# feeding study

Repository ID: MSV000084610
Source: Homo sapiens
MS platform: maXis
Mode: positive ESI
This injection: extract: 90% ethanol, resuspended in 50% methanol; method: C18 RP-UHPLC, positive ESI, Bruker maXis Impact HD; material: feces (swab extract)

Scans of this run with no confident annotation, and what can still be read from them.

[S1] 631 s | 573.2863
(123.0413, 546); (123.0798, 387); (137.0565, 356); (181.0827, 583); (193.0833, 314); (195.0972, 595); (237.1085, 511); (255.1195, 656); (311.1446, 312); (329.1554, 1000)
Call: No formula scored well. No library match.

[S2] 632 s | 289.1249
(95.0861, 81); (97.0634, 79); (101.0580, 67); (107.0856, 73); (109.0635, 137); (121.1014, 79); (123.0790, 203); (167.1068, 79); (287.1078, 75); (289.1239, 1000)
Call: Fragments with one fitting formula: 121.1014 C9H13+, 107.0856 C8H11+, 95.0861 C7H11+. Ranked ion formulas (unconfirmed): C11H22NaO7+ 0.13. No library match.

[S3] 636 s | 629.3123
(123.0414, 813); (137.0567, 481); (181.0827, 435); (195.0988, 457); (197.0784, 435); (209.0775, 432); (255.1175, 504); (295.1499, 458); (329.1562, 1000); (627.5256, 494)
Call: Ranked ion formulas (unconfirmed): C29H50NaO13+ 0.09. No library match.

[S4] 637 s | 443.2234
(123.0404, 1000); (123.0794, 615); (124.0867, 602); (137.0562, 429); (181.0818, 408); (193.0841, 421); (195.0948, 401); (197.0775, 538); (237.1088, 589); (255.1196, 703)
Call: Tentative composition C20H36NaO9+. This scan alone may not settle the call.
Annotated peaks: 123.0794: C8H11O+; 137.0562: C6H10NaO2+; 193.0841: C9H14NaO3+; 197.0775: C8H14NaO4+; 237.1088: C11H18NaO4+; 255.1196: C11H20NaO5+

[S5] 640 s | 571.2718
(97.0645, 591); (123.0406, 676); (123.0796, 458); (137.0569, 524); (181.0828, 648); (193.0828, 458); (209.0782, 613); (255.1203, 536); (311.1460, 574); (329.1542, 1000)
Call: No formula scored well. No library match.

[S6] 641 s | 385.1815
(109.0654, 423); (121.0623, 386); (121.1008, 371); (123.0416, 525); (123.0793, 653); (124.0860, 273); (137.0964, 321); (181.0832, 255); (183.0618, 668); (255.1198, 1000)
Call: Fragments with one fitting formula: 121.1008 C9H13+, 109.0654 C7H9O+. No formula scored well. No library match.

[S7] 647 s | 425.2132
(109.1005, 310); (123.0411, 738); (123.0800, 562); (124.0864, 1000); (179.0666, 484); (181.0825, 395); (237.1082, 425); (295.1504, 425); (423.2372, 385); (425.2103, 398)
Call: No formula scored well. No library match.

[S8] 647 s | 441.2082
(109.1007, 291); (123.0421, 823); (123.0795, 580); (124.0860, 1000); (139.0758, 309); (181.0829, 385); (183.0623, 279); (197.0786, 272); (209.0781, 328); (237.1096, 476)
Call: Fragments with one fitting formula: 109.1007 C8H13+. Ranked ion formulas (unconfirmed): C20H34NaO9+ 0.10. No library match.

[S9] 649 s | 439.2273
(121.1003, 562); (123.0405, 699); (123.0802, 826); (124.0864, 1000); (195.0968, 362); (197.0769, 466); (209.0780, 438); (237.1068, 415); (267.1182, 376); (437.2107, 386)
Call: No formula scored well. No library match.

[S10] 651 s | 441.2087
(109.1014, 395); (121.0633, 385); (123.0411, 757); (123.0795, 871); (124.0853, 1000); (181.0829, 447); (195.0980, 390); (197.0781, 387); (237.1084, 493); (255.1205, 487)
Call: Fragments with one fitting formula: 109.1014 C8H13+. Ranked ion formulas (unconfirmed): C20H34NaO9+ 0.15. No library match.

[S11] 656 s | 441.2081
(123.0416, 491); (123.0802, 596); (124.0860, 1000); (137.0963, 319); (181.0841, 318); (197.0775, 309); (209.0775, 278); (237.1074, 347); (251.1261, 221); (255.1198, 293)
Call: No formula scored well. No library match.

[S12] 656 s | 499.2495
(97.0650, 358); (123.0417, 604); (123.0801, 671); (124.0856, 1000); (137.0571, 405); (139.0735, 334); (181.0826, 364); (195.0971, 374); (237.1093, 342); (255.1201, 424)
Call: Tentative composition C23H40NaO10+.
Annotated peaks: 97.0650: C6H9O+; 123.0801: C8H11O+; 137.0571: C6H10NaO2+; 139.0735: C6H12NaO2+; 181.0826: C8H14NaO3+; 237.1093: C11H18NaO4+; 255.1201: C11H20NaO5+

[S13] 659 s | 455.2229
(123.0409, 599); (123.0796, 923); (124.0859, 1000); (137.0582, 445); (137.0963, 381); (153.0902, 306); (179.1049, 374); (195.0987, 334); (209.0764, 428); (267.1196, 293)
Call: No formula scored well. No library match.

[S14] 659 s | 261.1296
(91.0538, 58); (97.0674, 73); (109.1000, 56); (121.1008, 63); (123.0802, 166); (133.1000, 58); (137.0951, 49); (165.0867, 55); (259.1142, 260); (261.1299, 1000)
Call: Fragments with one fitting formula: 121.1008 C9H13+, 91.0538 C7H7+. Ranked ion formulas (unconfirmed): C16H21OS+ 0.18. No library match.

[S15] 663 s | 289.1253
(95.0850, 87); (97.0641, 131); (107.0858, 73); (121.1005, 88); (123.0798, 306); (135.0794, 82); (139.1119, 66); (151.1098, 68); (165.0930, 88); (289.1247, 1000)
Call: Fragments with one fitting formula: 107.0858 C8H11+, 95.0850 C7H11+. No formula scored well. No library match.

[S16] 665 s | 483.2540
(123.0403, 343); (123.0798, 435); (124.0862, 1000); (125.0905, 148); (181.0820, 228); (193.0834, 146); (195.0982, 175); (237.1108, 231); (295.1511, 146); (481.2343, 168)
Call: No formula scored well. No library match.

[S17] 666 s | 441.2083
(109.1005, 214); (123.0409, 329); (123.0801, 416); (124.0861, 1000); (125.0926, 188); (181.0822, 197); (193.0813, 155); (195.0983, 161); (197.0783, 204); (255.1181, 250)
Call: No formula scored well. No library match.

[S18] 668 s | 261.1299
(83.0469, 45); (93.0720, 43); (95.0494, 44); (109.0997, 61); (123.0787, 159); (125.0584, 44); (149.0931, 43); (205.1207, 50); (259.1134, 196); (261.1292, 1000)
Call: No formula scored well. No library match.

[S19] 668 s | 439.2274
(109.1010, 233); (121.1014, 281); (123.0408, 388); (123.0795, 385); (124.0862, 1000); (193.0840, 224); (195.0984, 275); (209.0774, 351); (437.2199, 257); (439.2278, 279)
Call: Fragments with one fitting formula: 121.1014 C9H13+, 109.1010 C8H13+. No formula scored well. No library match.

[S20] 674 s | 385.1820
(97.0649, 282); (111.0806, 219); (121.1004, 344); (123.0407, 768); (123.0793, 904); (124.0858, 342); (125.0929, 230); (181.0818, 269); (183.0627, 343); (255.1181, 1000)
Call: No formula scored well. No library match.

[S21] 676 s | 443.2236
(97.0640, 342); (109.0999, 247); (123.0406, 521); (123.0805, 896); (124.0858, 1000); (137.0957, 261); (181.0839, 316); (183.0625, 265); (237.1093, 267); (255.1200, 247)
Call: No formula scored well. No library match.

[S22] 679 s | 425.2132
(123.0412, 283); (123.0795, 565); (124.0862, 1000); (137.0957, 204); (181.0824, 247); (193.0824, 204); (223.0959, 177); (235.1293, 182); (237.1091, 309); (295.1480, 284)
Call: Ranked ion formulas (unconfirmed): C20H34NaO8+ 0.09. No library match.

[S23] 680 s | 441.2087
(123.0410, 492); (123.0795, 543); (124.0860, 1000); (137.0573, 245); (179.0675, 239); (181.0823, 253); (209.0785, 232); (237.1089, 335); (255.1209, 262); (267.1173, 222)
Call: No formula scored well. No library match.

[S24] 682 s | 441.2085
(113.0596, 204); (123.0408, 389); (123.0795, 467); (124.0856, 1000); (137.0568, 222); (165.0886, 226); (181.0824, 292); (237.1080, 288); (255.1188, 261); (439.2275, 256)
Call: No formula scored well. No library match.

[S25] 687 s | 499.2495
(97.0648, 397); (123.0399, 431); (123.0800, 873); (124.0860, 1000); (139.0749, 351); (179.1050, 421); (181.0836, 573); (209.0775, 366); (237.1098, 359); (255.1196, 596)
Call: Tentative composition C23H40NaO10+.
Annotated peaks: 97.0648: C6H9O+; 123.0800: C8H11O+; 139.0749: C8H11O2+; 179.1050: C9H16NaO2+; 181.0836: C8H14NaO3+; 209.0775: C9H14NaO4+; 237.1098: C11H18NaO4+; 255.1196: C11H20NaO5+

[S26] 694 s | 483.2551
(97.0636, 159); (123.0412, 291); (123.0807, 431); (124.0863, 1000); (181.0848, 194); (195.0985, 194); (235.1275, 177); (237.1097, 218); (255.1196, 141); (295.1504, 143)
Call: No formula scored well. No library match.

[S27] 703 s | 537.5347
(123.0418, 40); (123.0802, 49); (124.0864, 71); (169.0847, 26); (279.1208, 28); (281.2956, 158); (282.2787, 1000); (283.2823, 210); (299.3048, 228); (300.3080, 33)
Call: [M+H]+ of C34H68N2O2; a weak lead is N-[2-(hexadecanoylamino)ethyl]hexadecanamide, CCCCCCCCCCCCCCCC(=O)NCCNC(=O)CCCCCCCCCCCCCCC or something close to it. Class: Fatty Acyls.
Annotated peaks: 123.0802: C8H11O+; 281.2956: C18H37N2+; 282.2787: C18H36NO+; 299.3048: C18H39N2O+
Structure candidates for C34H68N2O2 [M+H]+, most likely first: N-[2-(hexadecanoylamino)ethyl]hexadecanamide, CCCCCCCCCCCCCCCC(=O)NCCNC(=O)CCCCCCCCCCCCCCC, p=65%; none of these, p=35%

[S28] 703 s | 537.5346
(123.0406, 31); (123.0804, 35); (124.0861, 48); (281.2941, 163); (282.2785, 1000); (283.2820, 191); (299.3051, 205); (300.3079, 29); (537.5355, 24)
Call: [M+H]+ of C34H68N2O2; a weak lead is N-[2-(hexadecanoylamino)ethyl]hexadecanamide, CCCCCCCCCCCCCCCC(=O)NCCNC(=O)CCCCCCCCCCCCCCC or something close to it.
Annotated peaks: 281.2941: C18H37N2+; 282.2785: C18H36NO+; 299.3051: C18H39N2O+; 537.5355: C34H69N2O2+ precursor
Structure candidates for C34H68N2O2 [M+H]+, most likely first: N-[2-(hexadecanoylamino)ethyl]hexadecanamide, CCCCCCCCCCCCCCCC(=O)NCCNC(=O)CCCCCCCCCCCCCCC, p=67%; none of these, p=33%

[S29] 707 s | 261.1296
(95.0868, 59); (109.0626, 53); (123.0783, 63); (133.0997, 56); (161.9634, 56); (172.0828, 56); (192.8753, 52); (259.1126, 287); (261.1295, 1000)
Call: Tentative composition C19H17O+. This scan alone may not settle the call.

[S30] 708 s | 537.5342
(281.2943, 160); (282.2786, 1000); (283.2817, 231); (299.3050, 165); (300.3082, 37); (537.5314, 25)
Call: [M+H]+ of C34H68N2O2; a weak lead is N-[2-(hexadecanoylamino)ethyl]hexadecanamide, CCCCCCCCCCCCCCCC(=O)NCCNC(=O)CCCCCCCCCCCCCCC or something close to it.
Annotated peaks: 281.2943: C18H37N2+; 282.2786: C18H36NO+; 299.3050: C18H39N2O+; 537.5314: C34H69N2O2+ precursor
Structure candidates for C34H68N2O2 [M+H]+, most likely first: N-[2-(hexadecanoylamino)ethyl]hexadecanamide, CCCCCCCCCCCCCCCC(=O)NCCNC(=O)CCCCCCCCCCCCCCC, p=68%; none of these, p=32%

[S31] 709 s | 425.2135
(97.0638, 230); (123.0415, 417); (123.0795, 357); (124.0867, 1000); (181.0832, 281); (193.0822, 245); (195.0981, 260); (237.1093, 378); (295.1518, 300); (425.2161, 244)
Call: Likely formula C20H34O8 ([M+Na]+, ion C20H34NaO8+). This scan alone may not settle the call.
Annotated peaks: 97.0638: C6H9O+; 123.0795: C8H11O+; 181.0832: C8H14NaO3+; 193.0822: C9H14NaO3+; 195.0981: C9H16NaO3+; 237.1093: C11H18NaO4+; 425.2161: C20H34NaO8+ precursor

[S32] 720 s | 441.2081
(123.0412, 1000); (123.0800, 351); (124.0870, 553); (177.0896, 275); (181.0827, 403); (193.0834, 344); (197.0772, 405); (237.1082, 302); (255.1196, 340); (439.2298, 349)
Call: No formula scored well. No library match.

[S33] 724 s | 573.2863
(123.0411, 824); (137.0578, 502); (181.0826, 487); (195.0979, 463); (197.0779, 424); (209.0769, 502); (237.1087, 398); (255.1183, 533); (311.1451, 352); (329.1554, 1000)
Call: Ranked ion formulas (unconfirmed): C26H46NaO12+ 0.09. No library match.

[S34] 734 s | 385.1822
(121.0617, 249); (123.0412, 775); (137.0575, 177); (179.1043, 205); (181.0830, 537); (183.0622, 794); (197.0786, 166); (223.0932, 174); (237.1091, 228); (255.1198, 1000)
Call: Tentative composition C17H30NaO8+.
Annotated peaks: 121.0617: C6H10NaO+; 137.0575: C6H10NaO2+; 179.1043: C9H16NaO2+; 181.0830: C8H14NaO3+; 183.0622: C7H12NaO4+; 197.0786: C8H14NaO4+; 223.0932: C10H16NaO4+; 237.1091: C11H18NaO4+; 255.1198: C11H20NaO5+
